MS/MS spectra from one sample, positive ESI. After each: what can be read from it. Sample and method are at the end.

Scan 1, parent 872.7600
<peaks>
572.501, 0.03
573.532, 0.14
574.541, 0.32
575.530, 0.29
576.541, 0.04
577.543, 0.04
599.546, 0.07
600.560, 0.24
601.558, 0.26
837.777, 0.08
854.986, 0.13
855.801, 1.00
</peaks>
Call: The ion is C55H100NO6+. What was isolated is the M+2 isotope of that ion. Eluted at 26.8 min.

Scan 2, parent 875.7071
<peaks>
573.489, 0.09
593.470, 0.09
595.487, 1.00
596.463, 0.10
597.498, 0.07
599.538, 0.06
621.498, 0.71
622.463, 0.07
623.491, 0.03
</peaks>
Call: Tentative composition C55H96NaO6+. This scan alone may not settle the call. Eluted at 26.8 min.

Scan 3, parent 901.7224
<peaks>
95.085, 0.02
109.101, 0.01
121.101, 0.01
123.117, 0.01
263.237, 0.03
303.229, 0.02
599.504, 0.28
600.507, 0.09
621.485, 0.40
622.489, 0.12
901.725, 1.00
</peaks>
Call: Tentative composition C57H98NaO6+. Eluted at 26.8 min.
Peak assignments: 95.085 = C7H11+; 263.237 = C18H31O+; 303.229 = C18H32NaO2+; 599.504 = C39H67O4+; 901.725 = C57H98NaO6+ (precursor)

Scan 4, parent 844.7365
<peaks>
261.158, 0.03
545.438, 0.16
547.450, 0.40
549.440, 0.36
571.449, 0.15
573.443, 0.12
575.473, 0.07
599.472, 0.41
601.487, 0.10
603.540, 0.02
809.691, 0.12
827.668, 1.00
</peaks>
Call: The ion is C53H98NO6+. This scan alone may not settle the call. Some main peaks are unassigned, so the spectrum may be mixed. Eluted at 26.8 min.

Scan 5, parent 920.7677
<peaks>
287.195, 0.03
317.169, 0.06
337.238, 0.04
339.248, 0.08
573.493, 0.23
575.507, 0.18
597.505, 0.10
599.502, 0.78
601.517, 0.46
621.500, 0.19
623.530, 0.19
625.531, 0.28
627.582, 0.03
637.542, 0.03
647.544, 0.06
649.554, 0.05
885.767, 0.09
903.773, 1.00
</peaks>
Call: The ion is C59H102NO6+. Eluted at 26.8 min.

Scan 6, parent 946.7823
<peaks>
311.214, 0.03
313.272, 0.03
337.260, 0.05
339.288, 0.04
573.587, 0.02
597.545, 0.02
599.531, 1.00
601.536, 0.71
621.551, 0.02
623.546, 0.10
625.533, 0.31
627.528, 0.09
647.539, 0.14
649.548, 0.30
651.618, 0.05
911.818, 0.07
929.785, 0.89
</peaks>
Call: Tentative composition C61H104NO6+. Eluted at 26.9 min.

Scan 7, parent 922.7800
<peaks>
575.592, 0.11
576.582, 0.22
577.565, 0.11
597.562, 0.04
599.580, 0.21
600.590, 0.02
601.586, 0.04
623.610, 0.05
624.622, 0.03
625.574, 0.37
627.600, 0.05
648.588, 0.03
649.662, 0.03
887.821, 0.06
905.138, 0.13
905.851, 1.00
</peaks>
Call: Tentative composition C59H104NO6+. This scan alone may not settle the call. Some main peaks are unassigned, so the spectrum may be mixed. Eluted at 26.9 min.

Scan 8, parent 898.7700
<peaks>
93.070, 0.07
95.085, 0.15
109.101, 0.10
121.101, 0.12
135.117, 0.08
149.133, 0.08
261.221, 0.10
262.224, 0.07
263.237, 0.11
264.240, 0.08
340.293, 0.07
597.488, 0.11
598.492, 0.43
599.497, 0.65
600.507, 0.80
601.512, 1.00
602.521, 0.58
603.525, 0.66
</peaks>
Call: Low-mass fragments fit 149.133 C11H17+, 135.117 C10H15+, 121.101 C9H13+, 109.101 C8H13+, 95.085 C7H11+, 93.070 C7H9+. Formula: undetermined. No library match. Eluted at 27.0 min.

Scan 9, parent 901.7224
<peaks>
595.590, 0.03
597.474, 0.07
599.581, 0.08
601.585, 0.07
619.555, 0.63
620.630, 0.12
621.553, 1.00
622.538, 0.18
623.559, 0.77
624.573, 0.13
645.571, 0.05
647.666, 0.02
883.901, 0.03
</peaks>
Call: The ion is C57H98NaO6+. This scan alone may not settle the call. Eluted at 27.0 min.

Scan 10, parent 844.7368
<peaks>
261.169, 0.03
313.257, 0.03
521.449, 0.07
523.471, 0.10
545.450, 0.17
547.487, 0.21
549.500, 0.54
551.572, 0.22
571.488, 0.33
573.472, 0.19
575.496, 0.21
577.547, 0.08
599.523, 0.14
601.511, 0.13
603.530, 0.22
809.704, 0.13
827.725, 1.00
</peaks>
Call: The ion is C53H98NO6+. Eluted at 27.0 min.

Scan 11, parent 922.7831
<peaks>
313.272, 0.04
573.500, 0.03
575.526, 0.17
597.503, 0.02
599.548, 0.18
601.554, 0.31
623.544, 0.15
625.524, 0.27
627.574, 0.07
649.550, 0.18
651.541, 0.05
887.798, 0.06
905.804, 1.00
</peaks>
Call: Tentative composition C59H104NO6+. Eluted at 27.1 min.

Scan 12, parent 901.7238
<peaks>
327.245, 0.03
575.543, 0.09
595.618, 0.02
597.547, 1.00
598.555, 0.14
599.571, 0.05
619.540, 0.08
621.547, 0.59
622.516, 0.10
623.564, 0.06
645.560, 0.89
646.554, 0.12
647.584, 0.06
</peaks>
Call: The ion is C57H98NaO6+. Class: Glycerolipids. This scan alone may not settle the call. Eluted at 27.1 min.
Peak assignments: 599.571 = C39H76NaO2+; 619.540 = C41H72NaO2+; 621.547 = C39H73O5+; 646.554 = C41H74O5+•

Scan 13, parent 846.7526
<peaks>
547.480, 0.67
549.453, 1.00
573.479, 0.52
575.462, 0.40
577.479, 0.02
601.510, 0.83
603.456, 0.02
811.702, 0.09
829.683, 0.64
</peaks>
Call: Tentative composition C53H100NO6+. Eluted at 27.2 min.

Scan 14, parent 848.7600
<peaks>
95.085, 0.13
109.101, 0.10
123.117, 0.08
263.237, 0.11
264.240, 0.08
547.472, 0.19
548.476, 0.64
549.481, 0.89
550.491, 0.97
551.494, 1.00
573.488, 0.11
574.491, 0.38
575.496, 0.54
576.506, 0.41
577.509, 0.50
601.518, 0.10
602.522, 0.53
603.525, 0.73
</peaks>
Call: The ion is C53H100NO6+. What was isolated is the M+2 isotope of that ion. Eluted at 27.2 min.

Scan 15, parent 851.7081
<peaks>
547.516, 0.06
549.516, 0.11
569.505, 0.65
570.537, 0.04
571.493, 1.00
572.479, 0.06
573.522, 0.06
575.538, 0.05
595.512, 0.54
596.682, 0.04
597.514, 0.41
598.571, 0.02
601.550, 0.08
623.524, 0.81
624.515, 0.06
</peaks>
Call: C53H96NaO6+; most likely C53H96O6 as [M+Na]+. No structure assigned. Class: Glycerolipids. This scan alone may not settle the call. Eluted at 27.2 min.
Peak assignments: 571.493 = C34H67O6+; 623.524 = C38H71O6+

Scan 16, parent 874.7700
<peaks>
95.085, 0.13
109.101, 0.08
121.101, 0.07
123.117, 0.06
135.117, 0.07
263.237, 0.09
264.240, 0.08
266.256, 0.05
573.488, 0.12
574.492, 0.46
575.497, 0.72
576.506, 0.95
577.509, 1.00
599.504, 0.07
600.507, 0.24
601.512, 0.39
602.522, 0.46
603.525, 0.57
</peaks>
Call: Low-mass fragments fit 135.117 C10H15+, 123.117 C9H15+, 121.101 C9H13+, 109.101 C8H13+, 95.085 C7H11+. Formula: undetermined. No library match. Eluted at 27.2 min.

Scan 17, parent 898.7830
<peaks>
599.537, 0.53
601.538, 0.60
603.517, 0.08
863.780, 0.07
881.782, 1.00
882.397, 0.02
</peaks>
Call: Tentative composition C57H104NO6+. Eluted at 27.3 min.
Peak assignments: 601.538 = C36H73O6+; 881.782 = C57H103NO5+•

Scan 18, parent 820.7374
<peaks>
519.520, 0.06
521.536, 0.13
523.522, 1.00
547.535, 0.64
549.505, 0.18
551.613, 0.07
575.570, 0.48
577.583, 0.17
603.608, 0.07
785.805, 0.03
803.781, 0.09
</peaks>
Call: The ion is C51H98NO6+. This scan alone may not settle the call. Eluted at 27.3 min.

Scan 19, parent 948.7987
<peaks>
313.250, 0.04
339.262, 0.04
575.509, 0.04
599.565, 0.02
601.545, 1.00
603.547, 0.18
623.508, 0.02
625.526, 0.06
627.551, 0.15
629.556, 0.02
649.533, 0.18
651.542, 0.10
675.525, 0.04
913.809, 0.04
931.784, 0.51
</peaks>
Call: The ion is C61H106NO6+. This scan alone may not settle the call. Eluted at 27.3 min.

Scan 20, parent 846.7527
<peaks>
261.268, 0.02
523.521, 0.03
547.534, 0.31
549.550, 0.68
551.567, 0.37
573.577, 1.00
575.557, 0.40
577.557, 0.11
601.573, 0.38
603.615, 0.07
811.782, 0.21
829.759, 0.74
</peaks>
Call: Tentative composition C53H100NO6+. Eluted at 27.3 min.

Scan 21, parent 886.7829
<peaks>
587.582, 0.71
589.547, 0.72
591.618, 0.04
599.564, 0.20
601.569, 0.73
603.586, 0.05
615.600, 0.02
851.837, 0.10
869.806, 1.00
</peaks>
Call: The ion is C56H104NO6+. This scan alone may not settle the call. Eluted at 27.4 min.

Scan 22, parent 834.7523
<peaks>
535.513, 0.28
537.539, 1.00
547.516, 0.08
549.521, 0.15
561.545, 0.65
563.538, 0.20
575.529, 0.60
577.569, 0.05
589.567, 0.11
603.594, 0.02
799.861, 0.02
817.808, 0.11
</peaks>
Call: Tentative composition C52H100NO6+. Eluted at 27.4 min.

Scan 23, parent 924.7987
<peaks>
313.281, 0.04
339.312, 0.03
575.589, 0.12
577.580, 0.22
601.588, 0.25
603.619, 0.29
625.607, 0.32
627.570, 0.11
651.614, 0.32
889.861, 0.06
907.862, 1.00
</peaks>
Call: Tentative composition C59H106NO6+. Eluted at 27.5 min.

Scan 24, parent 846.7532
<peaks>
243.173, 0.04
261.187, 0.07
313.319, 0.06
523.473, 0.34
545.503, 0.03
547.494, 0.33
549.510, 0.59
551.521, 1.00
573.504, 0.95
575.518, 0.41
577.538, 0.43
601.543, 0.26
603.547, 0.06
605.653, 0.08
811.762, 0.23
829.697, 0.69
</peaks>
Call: The ion is C53H100NO6+. This scan alone may not settle the call. Eluted at 27.5 min.

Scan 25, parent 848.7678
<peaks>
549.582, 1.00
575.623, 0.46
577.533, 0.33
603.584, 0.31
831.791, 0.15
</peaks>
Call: Tentative composition C53H102NO6+. Eluted at 27.6 min.

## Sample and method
Organism or sample type: Homo sapiens
Mass spectrometer: LTQ Velos ETD
Method: LC-MS/MS lipidomics positive mode
Material: blood plasma
Clinical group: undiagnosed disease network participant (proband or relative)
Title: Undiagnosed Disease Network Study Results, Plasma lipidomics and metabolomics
